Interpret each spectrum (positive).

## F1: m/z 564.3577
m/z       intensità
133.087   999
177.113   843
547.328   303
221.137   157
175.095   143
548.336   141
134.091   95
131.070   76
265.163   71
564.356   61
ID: [M+NH4]+ of C24H50O13, probably dodecaethylene glycol, OCCOCCOCCOCCOCCOCCOCCOCCOCCOCCOCCOCCO. Class: Organooxygen compounds. Retention 216 s.
Peak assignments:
m/z 564.356 precursor
m/z 547.328 C24H51O13+ (NH3 lost)
m/z 265.163 C12H25O6+ from *CCOCCOCCOCCOCCOCCO
m/z 221.137 C10H21O5+ from *CCOCCOCCOCCOCCO
m/z 177.113 C8H17O4+ from *CCOCCOCCOCCO
m/z 175.095 C8H15O4+
m/z 133.087 C6H13O3+ from *CCOCCOCCO
m/z 131.070 C6H11O3+
Ranked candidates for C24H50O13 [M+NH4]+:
0.88 dodecaethylene glycol, OCCOCCOCCOCCOCCOCCOCCOCCOCCOCCOCCOCCO
0.12 not listed

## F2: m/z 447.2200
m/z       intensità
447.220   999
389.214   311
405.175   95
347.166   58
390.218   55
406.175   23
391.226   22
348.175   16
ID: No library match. Formula candidates: C25H35O5S+ (score 0.21, explains 91%); C19H36NaO10+ (score 0.15, explains 91%). Neutral losses: C3H6 to 405.175. Retention 245 s.

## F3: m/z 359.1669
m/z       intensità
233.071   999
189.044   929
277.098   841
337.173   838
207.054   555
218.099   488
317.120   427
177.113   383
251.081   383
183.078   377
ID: Ion formula probably C15H28NaO8+. This scan alone may not settle the call. Retention 232 s.

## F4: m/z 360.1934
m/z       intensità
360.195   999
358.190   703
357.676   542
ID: Ion formula probably C19H26N3O4+. This scan alone may not settle the call. Retention 273 s.

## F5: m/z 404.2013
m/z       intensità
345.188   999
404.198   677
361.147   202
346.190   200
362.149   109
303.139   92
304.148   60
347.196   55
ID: Likely formula C17H32O9 ([M+Na]+, ion C17H32NaO9+). What was isolated is the M+1 isotope of that ion. Retention 237 s.

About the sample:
Organism listed for the study: Homo sapiens
Mass spectrometer: maXis
Material: child mattress dust
Health: no asthma
Dataset: Mattress Dust
Repository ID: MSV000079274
